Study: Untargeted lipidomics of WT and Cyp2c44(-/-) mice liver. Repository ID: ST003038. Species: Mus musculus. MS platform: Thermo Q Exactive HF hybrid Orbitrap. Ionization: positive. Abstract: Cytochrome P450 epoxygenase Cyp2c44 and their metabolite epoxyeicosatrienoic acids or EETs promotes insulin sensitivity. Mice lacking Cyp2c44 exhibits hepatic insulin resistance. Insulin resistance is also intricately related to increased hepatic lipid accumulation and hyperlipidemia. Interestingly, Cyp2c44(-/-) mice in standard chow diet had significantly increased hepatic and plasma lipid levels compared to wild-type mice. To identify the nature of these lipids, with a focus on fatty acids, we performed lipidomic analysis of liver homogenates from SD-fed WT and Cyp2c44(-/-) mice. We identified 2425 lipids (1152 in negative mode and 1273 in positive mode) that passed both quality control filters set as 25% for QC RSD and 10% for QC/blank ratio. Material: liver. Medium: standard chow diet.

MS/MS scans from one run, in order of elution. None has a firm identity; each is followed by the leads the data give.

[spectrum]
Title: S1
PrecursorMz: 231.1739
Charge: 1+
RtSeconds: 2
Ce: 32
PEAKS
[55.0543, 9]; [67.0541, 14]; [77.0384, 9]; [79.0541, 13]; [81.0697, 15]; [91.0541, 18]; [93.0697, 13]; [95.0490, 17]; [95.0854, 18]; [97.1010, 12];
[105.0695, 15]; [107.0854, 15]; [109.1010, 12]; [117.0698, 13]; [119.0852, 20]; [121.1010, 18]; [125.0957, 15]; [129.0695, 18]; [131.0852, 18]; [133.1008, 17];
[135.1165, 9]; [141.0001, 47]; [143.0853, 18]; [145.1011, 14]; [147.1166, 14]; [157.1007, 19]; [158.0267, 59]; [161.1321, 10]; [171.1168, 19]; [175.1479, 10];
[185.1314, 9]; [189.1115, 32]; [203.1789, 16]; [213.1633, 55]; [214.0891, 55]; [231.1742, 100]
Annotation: Ion formula C16H23O+; adduct and structure open. (p = 0.93).
Peak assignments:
m/z 55.0543 C4H7+
m/z 67.0541 C5H7+
m/z 77.0384 C6H5+
m/z 79.0541 C6H7+
m/z 81.0697 C6H9+
m/z 91.0541 C7H7+
m/z 93.0697 C7H9+
m/z 95.0490 C6H7O+
m/z 95.0854 C7H11+
m/z 97.1010 C7H13+
m/z 105.0695 C8H9+
m/z 107.0854 C8H11+
m/z 109.1010 C8H13+
m/z 117.0698 C9H9+
m/z 119.0852 C9H11+
m/z 125.0957 C8H13O+
m/z 129.0695 C10H9+
m/z 131.0852 C10H11+
m/z 133.1008 C10H13+ loss of C6H10O
m/z 135.1165 C10H15+ loss of C6H8O
m/z 143.0853 C11H11+ loss of C5H12O
m/z 145.1011 C11H13+ loss of C5H10O
m/z 147.1166 C11H15+ loss of C5H8O
m/z 157.1007 C12H13+ loss of C4H10O
m/z 161.1321 C12H17+ loss of C4H6O
m/z 171.1168 C13H15+ loss of C3H8O
m/z 175.1479 C13H19+ loss of C3H4O
m/z 185.1314 C14H17+ loss of C2H6O
m/z 203.1789 C15H23+ loss of CO
m/z 213.1633 C16H21+ loss of H2O
m/z 231.1742 precursor

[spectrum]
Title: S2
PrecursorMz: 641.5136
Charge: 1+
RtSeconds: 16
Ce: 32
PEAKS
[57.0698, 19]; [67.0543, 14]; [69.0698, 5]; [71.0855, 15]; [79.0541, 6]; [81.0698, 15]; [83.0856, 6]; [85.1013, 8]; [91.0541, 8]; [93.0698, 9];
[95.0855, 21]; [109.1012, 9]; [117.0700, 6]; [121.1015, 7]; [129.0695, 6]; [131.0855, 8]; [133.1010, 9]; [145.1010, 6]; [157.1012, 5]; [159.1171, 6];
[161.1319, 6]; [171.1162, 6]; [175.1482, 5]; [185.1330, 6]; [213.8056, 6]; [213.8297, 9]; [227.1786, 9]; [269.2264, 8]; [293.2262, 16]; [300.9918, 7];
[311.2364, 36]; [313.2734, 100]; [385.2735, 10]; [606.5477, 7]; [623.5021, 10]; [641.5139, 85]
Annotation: Ion C41H69O5+, likely [M+H]+ of C41H68O5; structure open. Likely class: Glycerolipids. (p = 0.85).
Peak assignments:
m/z 57.0698 C4H9+
m/z 67.0543 C5H7+
m/z 69.0698 C5H9+
m/z 71.0855 C5H11+
m/z 79.0541 C6H7+
m/z 81.0698 C6H9+
m/z 83.0856 C6H11+
m/z 85.1013 C6H13+
m/z 91.0541 C7H7+
m/z 93.0698 C7H9+
m/z 95.0855 C7H11+
m/z 109.1012 C8H13+
m/z 117.0700 C9H9+
m/z 129.0695 C10H9+
m/z 131.0855 C10H11+
m/z 133.1010 C10H13+
m/z 145.1010 C11H13+
m/z 157.1012 C12H13+
m/z 159.1171 C12H15+
m/z 161.1319 C12H17+
m/z 171.1162 C13H15+
m/z 175.1482 C13H19+
m/z 185.1330 C14H17+
m/z 227.1786 C17H23+
m/z 269.2264 C20H29+
m/z 293.2262 C22H29+
m/z 311.2364 C22H31O+
m/z 313.2734 C19H37O3+
m/z 385.2735 C25H37O3+
m/z 623.5021 C41H67O4+ loss of H2O
m/z 641.5139 precursor

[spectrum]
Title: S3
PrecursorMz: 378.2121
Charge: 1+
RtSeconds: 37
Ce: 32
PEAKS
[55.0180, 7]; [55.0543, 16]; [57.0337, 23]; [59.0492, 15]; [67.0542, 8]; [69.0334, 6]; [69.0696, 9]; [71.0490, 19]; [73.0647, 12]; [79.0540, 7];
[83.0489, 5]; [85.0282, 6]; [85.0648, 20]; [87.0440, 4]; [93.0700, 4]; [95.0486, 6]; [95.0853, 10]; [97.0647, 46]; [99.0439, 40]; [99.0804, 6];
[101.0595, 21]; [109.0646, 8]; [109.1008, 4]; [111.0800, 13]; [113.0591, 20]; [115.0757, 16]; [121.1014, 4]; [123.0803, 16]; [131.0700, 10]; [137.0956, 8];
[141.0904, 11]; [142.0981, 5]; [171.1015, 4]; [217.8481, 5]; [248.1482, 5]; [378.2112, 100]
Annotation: Tentative composition C17H32NO8+. A better scan would help confirm this. (p = 0.89).
Ranked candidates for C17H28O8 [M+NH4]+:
19% C(OCC(COCC1CO1)(COCC1CO1)COCC1CO1)C1CO1
81% other
Peak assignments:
m/z 55.0180 C3H3O+
m/z 55.0543 C4H7+
m/z 57.0337 C3H5O+
m/z 59.0492 C3H7O+
m/z 67.0542 C5H7+
m/z 69.0334 C4H5O+
m/z 69.0696 C5H9+
m/z 71.0490 C4H7O+
m/z 73.0647 C4H9O+
m/z 79.0540 C6H7+
m/z 83.0489 C5H7O+
m/z 85.0282 C4H5O2+
m/z 85.0648 C5H9O+
m/z 87.0440 C4H7O2+
m/z 93.0700 C7H9+
m/z 95.0486 C6H7O+
m/z 95.0853 C7H11+
m/z 97.0647 C6H9O+
m/z 99.0439 C5H7O2+
m/z 99.0804 C6H11O+
m/z 101.0595 C5H9O2+
m/z 109.0646 C7H9O+
m/z 109.1008 C8H13+
m/z 111.0800 C7H11O+
m/z 113.0591 C6H9O2+
m/z 115.0757 C6H11O2+
m/z 131.0700 C6H11O3+
m/z 137.0956 C9H13O+
m/z 141.0904 C8H13O2+
m/z 171.1015 C9H15O3+
m/z 248.1482 C11H22NO5+
m/z 378.2112 precursor

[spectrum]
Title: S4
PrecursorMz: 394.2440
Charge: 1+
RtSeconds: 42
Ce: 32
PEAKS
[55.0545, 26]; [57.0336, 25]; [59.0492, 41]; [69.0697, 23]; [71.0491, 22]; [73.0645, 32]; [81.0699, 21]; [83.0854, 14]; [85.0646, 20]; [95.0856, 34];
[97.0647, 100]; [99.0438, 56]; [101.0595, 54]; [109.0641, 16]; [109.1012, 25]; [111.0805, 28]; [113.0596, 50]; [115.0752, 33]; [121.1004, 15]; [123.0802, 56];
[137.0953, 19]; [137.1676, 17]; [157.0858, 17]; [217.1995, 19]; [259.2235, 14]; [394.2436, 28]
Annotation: Ion C18H36NO8+, likely [M+NH4]+ of C18H32O8; structure open. (p = 0.80).
Peak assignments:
m/z 55.0545 C4H7+
m/z 57.0336 C3H5O+
m/z 59.0492 C3H7O+
m/z 69.0697 C5H9+
m/z 71.0491 C4H7O+
m/z 73.0645 C4H9O+
m/z 81.0699 C6H9+
m/z 83.0854 C6H11+
m/z 85.0646 C5H9O+
m/z 95.0856 C7H11+
m/z 97.0647 C6H9O+
m/z 99.0438 C5H7O2+
m/z 101.0595 C5H9O2+
m/z 109.0641 C7H9O+
m/z 109.1012 C8H13+
m/z 111.0805 C7H11O+
m/z 113.0596 C6H9O2+
m/z 115.0752 C6H11O2+
m/z 137.0953 C9H13O+
m/z 157.0858 C8H13O3+
m/z 394.2436 precursor

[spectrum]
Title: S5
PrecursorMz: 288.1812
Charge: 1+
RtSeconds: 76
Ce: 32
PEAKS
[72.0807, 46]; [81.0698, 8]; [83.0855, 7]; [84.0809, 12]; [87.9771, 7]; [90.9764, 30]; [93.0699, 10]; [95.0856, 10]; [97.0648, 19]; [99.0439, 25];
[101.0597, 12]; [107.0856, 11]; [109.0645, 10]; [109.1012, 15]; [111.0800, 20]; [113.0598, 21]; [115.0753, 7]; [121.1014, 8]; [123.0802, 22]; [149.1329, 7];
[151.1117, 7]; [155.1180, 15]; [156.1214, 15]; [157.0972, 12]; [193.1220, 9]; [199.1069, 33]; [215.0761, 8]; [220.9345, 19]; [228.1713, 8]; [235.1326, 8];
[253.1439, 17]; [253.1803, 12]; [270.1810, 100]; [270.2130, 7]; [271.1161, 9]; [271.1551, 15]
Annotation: Tentative composition C14H26NO5+. The call may need more than this one scan. (p = 0.77).
Peak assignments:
m/z 81.0698 C6H9+
m/z 83.0855 C6H11+
m/z 93.0699 C7H9+
m/z 95.0856 C7H11+
m/z 97.0648 C6H9O+
m/z 99.0439 C5H7O2+
m/z 101.0597 C5H9O2+
m/z 107.0856 C8H11+
m/z 109.0645 C7H9O+
m/z 109.1012 C8H13+
m/z 111.0800 C7H11O+
m/z 113.0598 C6H9O2+
m/z 115.0753 C6H11O2+
m/z 149.1329 C11H17+
m/z 151.1117 C10H15O+
m/z 193.1220 C12H17O2+ loss of C2H9NO3
m/z 235.1326 C14H19O3+ loss of 2 H2O + NH3
m/z 253.1439 C14H21O4+ loss of H2O + NH3
m/z 271.1551 C14H23O5+ loss of NH3

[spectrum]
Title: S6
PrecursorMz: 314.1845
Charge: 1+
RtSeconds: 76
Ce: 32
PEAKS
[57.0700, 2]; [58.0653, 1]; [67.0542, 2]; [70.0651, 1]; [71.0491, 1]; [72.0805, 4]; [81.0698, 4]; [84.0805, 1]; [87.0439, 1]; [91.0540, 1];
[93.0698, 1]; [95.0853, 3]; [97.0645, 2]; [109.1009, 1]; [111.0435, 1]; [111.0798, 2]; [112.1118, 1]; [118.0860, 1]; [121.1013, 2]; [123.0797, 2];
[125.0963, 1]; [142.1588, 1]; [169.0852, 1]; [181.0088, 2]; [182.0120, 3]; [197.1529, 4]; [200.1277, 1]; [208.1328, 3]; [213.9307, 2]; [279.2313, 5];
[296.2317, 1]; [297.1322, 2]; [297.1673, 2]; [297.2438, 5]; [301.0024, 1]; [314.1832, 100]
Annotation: Ion C16H25N3NaO2+, likely [M+Na]+ of C16H25N3O2; structure open. This ion alone may not settle the call. (p = 0.92) The spectrum may be mixed.
Peak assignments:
m/z 57.0700 C4H9+
m/z 58.0653 C3H8N+
m/z 67.0542 C5H7+
m/z 70.0651 C4H8N+
m/z 71.0491 C4H7O+
m/z 72.0805 C4H10N+
m/z 81.0698 C6H9+
m/z 84.0805 C5H10N+
m/z 87.0439 C4H7O2+
m/z 91.0540 C7H7+
m/z 93.0698 C7H9+
m/z 95.0853 C7H11+
m/z 97.0645 C6H9O+
m/z 109.1009 C8H13+
m/z 111.0435 C6H7O2+
m/z 111.0798 C7H11O+
m/z 112.1118 C7H14N+
m/z 118.0860 C5H12NO2+
m/z 125.0963 C8H13O+
m/z 142.1588 C9H20N+
m/z 197.1529 C12H21O2+
m/z 200.1277 C11H17N2Na+•
m/z 208.1328 C12H18NO2+
m/z 314.1832 precursor

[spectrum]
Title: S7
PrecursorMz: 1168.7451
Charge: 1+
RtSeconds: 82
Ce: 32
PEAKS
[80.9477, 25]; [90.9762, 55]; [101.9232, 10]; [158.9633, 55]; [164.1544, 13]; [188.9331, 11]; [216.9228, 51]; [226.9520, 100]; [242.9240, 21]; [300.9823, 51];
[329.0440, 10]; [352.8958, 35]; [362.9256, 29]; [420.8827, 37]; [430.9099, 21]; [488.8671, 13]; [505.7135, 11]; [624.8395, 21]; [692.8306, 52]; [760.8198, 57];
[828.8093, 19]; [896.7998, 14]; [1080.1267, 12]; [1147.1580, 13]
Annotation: Reads as salt cluster ion (C16O16ClF24Na10+). (p = 0.55)

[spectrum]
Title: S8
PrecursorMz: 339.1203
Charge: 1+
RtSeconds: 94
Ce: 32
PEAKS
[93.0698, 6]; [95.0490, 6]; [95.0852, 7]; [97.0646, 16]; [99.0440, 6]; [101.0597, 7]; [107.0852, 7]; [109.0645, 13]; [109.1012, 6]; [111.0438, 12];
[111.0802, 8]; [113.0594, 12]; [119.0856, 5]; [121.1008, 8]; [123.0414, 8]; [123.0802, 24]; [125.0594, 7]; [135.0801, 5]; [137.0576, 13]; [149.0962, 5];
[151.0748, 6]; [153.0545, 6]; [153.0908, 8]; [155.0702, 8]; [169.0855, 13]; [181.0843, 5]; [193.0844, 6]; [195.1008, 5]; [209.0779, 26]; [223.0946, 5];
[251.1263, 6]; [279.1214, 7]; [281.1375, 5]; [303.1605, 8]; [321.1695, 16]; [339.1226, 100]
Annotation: Low-mass fragments fit 119.0856 C9H11+, 109.1012 C8H13+, 107.0852 C8H11+, 95.0852 C7H11+, 93.0698 C7H9+. Candidate ion formulas, none certain: C18H20NaO5+ (90% of fragment height). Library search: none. The spectrum may be mixed.

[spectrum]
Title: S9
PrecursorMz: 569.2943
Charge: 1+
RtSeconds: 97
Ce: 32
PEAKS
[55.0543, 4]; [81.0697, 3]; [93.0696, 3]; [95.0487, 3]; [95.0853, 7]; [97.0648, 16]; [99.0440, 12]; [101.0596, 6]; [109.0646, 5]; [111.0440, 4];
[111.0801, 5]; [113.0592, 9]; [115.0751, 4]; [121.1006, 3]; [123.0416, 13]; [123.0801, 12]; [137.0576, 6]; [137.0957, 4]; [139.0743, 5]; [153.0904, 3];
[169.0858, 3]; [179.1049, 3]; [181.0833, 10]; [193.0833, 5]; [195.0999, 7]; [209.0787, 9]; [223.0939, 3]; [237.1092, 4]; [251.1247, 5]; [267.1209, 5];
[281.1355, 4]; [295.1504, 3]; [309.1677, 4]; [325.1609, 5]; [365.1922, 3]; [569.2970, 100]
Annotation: Low-mass fragments fit 95.0853 C7H11+, 93.0696 C7H9+, 81.0697 C6H9+, 55.0543 C4H7+. No confident formula. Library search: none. The spectrum may be mixed.

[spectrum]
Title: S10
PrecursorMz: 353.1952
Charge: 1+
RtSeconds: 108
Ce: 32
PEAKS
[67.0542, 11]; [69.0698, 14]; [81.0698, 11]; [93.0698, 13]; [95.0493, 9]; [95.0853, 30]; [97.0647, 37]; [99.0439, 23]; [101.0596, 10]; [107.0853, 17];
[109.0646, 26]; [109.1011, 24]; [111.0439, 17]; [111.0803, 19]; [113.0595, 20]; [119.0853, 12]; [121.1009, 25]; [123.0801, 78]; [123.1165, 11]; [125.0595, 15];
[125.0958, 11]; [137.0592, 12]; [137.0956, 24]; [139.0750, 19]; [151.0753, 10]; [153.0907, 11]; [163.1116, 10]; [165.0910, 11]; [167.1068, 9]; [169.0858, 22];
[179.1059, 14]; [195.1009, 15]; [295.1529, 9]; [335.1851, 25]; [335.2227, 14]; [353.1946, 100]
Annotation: Precursor loses H2O to 335.1851. Candidate ion formulas, none certain: C19H29O6+ (96% of fragment height). Under C19H29O6+: fragments: 335.1851 C19H27O5+, 295.1529 C16H23O5+, 195.1009 C11H15O3+, 179.1059 C11H15O2+, 169.0858 C9H13O3+, 167.1068 C10H15O2+, 165.0910 C10H13O2+, 163.1116 C11H15O+, 153.0907 C9H13O2+, 151.0753 C9H11O2+, 139.0750 C8H11O2+, 137.0956 C9H13O+, 137.0592 C8H9O2+, 125.0958 C8H13O+, 125.0595 C7H9O2+, 119.0853 C9H11+, 113.0595 C6H9O2+, 111.0803 C7H11O+, 111.0439 C6H7O2+, 109.1011 C8H13+, 109.0646 C7H9O+, 107.0853 C8H11+, 101.0596 C5H9O2+, 99.0439 C5H7O2+, 97.0647 C6H9O+, 95.0853 C7H11+, 95.0493 C6H7O+, 93.0698 C7H9+, 81.0698 C6H9+, 69.0698 C5H9+, 67.0542 C5H7+. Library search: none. The spectrum may be mixed.

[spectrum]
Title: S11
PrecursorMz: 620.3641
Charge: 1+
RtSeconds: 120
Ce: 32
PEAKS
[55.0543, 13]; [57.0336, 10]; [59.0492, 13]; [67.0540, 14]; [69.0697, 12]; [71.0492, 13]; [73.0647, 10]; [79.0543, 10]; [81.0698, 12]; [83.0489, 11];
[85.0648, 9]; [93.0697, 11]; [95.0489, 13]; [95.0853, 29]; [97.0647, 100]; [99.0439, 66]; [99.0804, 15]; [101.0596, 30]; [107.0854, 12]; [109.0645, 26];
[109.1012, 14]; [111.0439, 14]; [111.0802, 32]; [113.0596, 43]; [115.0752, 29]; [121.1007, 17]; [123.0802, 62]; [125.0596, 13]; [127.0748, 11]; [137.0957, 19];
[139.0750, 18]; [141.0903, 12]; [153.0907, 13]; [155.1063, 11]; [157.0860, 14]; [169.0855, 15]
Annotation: Tentative composition C30H54NO12+. (p = 0.63).
Peak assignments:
m/z 55.0543 C4H7+
m/z 57.0336 C3H5O+
m/z 59.0492 C3H7O+
m/z 67.0540 C5H7+
m/z 69.0697 C5H9+
m/z 71.0492 C4H7O+
m/z 73.0647 C4H9O+
m/z 79.0543 C6H7+
m/z 81.0698 C6H9+
m/z 83.0489 C5H7O+
m/z 85.0648 C5H9O+
m/z 93.0697 C7H9+
m/z 95.0489 C6H7O+
m/z 95.0853 C7H11+
m/z 97.0647 C6H9O+
m/z 99.0439 C5H7O2+
m/z 99.0804 C6H11O+
m/z 101.0596 C5H9O2+
m/z 107.0854 C8H11+
m/z 109.0645 C7H9O+
m/z 109.1012 C8H13+
m/z 111.0439 C6H7O2+
m/z 111.0802 C7H11O+
m/z 113.0596 C6H9O2+
m/z 115.0752 C6H11O2+
m/z 125.0596 C7H9O2+
m/z 127.0748 C7H11O2+
m/z 137.0957 C9H13O+
m/z 139.0750 C8H11O2+
m/z 141.0903 C8H13O2+
m/z 153.0907 C9H13O2+
m/z 155.1063 C9H15O2+
m/z 157.0860 C8H13O3+
m/z 169.0855 C9H13O3+

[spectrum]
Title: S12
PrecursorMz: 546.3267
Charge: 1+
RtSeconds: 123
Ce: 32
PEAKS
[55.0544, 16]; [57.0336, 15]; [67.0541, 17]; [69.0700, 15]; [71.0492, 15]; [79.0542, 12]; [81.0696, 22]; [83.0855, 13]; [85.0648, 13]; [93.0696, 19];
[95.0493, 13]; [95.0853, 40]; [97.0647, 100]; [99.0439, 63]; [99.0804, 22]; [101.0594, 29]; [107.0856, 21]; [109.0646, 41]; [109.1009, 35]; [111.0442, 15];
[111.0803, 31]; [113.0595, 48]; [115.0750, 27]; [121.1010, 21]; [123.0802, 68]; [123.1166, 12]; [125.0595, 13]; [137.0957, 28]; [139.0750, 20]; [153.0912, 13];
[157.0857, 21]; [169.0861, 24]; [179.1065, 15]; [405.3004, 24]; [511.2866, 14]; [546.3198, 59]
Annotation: Precursor loses H2O + NH3 to 511.2866. Candidate ion formulas, none certain: C27H48NO10+ (100% of fragment height). Under C27H48NO10+: main product ions: 511.2866 C27H43O9+, 405.3004 C25H41O4+, 179.1065 C11H15O2+, 169.0861 C9H13O3+, 157.0857 C8H13O3+, 153.0912 C9H13O2+, 139.0750 C8H11O2+, 137.0957 C9H13O+, 125.0595 C7H9O2+, 115.0750 C6H11O2+, 113.0595 C6H9O2+, 111.0803 C7H11O+, 111.0442 C6H7O2+, 109.1009 C8H13+, 109.0646 C7H9O+, 107.0856 C8H11+, 101.0594 C5H9O2+, 99.0804 C6H11O+, 99.0439 C5H7O2+, 97.0647 C6H9O+, 95.0853 C7H11+, 95.0493 C6H7O+, 93.0696 C7H9+, 85.0648 C5H9O+, 83.0855 C6H11+, 81.0696 C6H9+, 79.0542 C6H7+, 71.0492 C4H7O+, 69.0700 C5H9+, 67.0541 C5H7+, 57.0336 C3H5O+, 55.0544 C4H7+. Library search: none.

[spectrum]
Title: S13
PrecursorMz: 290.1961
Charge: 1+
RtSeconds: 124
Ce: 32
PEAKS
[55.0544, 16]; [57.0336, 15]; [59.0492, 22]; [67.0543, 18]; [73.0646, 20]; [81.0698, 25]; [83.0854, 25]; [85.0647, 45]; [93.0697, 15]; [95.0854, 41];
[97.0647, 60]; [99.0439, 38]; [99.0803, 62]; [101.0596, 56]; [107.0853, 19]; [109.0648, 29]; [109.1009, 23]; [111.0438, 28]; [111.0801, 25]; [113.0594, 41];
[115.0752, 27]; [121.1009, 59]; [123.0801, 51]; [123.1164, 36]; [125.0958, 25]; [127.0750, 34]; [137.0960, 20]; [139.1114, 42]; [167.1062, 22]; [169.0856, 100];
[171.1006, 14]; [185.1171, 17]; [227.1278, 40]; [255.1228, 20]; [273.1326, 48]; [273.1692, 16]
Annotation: Ion C14H28NO5+, likely [M+NH4]+ of C14H24O5; structure open. (p = 0.87).
Peak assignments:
m/z 55.0544 C4H7+
m/z 57.0336 C3H5O+
m/z 59.0492 C3H7O+
m/z 67.0543 C5H7+
m/z 73.0646 C4H9O+
m/z 81.0698 C6H9+
m/z 83.0854 C6H11+
m/z 85.0647 C5H9O+
m/z 93.0697 C7H9+
m/z 95.0854 C7H11+
m/z 97.0647 C6H9O+
m/z 99.0439 C5H7O2+
m/z 99.0803 C6H11O+
m/z 101.0596 C5H9O2+
m/z 107.0853 C8H11+
m/z 109.0648 C7H9O+
m/z 109.1009 C8H13+
m/z 111.0438 C6H7O2+
m/z 111.0801 C7H11O+
m/z 113.0594 C6H9O2+
m/z 115.0752 C6H11O2+
m/z 125.0958 C8H13O+
m/z 127.0750 C7H11O2+
m/z 137.0960 C9H13O+
m/z 139.1114 C9H15O+
m/z 171.1006 C9H15O3+
m/z 185.1171 C10H17O3+
m/z 227.1278 C12H19O4+ loss of C2H9NO
m/z 273.1692 C14H25O5+ loss of NH3

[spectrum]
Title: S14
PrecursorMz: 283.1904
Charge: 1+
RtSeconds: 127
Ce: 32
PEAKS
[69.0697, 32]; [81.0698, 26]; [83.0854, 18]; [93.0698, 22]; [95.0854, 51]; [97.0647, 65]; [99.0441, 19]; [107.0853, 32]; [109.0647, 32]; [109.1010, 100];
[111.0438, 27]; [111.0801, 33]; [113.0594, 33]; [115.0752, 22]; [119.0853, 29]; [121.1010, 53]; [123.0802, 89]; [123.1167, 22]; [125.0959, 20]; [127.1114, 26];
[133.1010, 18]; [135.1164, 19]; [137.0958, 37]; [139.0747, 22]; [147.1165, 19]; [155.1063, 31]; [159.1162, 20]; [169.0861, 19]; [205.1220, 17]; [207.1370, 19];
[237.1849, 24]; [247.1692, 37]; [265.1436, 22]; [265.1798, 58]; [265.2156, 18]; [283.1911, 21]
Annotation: Ion C16H27O4+, likely [M+H]+ of C16H26O4; structure open. (p = 0.74) The spectrum may be mixed.
Peak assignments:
m/z 69.0697 C5H9+
m/z 81.0698 C6H9+
m/z 83.0854 C6H11+
m/z 93.0698 C7H9+
m/z 95.0854 C7H11+
m/z 97.0647 C6H9O+
m/z 99.0441 C5H7O2+
m/z 107.0853 C8H11+
m/z 109.0647 C7H9O+
m/z 109.1010 C8H13+
m/z 111.0438 C6H7O2+
m/z 111.0801 C7H11O+
m/z 113.0594 C6H9O2+
m/z 115.0752 C6H11O2+
m/z 119.0853 C9H11+
m/z 125.0959 C8H13O+
m/z 127.1114 C8H15O+
m/z 133.1010 C10H13+
m/z 135.1164 C10H15+
m/z 137.0958 C9H13O+
m/z 139.0747 C8H11O2+
m/z 147.1165 C11H15+
m/z 155.1063 C9H15O2+
m/z 169.0861 C9H13O3+
m/z 205.1220 C13H17O2+ loss of C3H10O2
m/z 207.1370 C13H19O2+ loss of C3H8O2
m/z 237.1849 C15H25O2+ loss of CH2O2
m/z 247.1692 C16H23O2+ loss of 2 H2O
m/z 265.1798 C16H25O3+ loss of H2O
m/z 283.1911 precursor

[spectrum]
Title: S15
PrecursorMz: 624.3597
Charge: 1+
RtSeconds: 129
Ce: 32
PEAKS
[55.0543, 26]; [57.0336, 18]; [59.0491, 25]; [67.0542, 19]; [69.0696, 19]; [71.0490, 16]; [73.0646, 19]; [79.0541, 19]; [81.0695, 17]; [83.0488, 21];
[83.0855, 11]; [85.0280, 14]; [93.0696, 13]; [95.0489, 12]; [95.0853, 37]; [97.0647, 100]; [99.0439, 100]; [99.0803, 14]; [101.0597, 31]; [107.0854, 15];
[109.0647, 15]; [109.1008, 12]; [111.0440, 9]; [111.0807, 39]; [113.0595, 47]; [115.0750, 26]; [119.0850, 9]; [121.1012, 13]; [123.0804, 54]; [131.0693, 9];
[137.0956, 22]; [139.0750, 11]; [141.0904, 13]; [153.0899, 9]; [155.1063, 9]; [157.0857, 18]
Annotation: Low-mass fragments fit 119.0850 C9H11+, 111.0807 C7H11O+, 109.1008 C8H13+, 107.0854 C8H11+, 95.0853 C7H11+, 93.0696 C7H9+, 85.0280 C4H5O2+, 83.0855 C6H11+, 81.0695 C6H9+, 79.0541 C6H7+, 69.0696 C5H9+, 67.0542 C5H7+, 59.0491 C3H7O+, 57.0336 C3H5O+, 55.0543 C4H7+. Candidate ion formulas, none certain: C29H54NO13+ (100% of fragment height). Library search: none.

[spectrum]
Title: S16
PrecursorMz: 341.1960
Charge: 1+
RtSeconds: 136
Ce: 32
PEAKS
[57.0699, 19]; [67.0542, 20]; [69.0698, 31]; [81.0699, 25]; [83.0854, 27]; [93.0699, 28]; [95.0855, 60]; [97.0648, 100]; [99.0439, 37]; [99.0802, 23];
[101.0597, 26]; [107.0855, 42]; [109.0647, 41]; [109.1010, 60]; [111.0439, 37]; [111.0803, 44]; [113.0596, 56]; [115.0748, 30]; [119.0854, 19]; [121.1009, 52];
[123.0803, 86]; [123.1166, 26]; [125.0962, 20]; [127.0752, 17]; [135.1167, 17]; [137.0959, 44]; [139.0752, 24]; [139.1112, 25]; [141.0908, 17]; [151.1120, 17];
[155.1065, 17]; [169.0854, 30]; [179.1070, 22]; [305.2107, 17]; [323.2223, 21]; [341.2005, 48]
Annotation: Tentative composition C18H29O6+. (p = 0.80) The spectrum may be mixed.
Peak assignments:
m/z 57.0699 C4H9+
m/z 67.0542 C5H7+
m/z 69.0698 C5H9+
m/z 81.0699 C6H9+
m/z 83.0854 C6H11+
m/z 93.0699 C7H9+
m/z 95.0855 C7H11+
m/z 97.0648 C6H9O+
m/z 99.0439 C5H7O2+
m/z 99.0802 C6H11O+
m/z 101.0597 C5H9O2+
m/z 107.0855 C8H11+
m/z 109.0647 C7H9O+
m/z 109.1010 C8H13+
m/z 111.0439 C6H7O2+
m/z 111.0803 C7H11O+
m/z 113.0596 C6H9O2+
m/z 115.0748 C6H11O2+
m/z 119.0854 C9H11+
m/z 125.0962 C8H13O+
m/z 127.0752 C7H11O2+
m/z 135.1167 C10H15+
m/z 137.0959 C9H13O+
m/z 139.0752 C8H11O2+
m/z 139.1112 C9H15O+
m/z 141.0908 C8H13O2+
m/z 151.1120 C10H15O+
m/z 155.1065 C9H15O2+
m/z 169.0854 C9H13O3+
m/z 179.1070 C11H15O2+
